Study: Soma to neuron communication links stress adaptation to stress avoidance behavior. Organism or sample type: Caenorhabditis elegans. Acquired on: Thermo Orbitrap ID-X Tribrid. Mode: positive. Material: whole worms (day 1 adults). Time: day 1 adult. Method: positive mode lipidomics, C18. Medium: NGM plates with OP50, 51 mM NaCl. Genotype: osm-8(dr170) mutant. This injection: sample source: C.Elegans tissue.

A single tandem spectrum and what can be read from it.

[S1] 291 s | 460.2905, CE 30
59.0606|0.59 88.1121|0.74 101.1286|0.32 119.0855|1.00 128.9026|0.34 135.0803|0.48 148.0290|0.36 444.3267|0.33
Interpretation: Best ion formula, uncertain: C23H42NO8+. This spectrum alone may not be enough to confirm it. Confidence 0.51. The spectrum may be mixed.
Assigned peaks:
  135.0803 C9H11O+
  119.0855 C9H11+
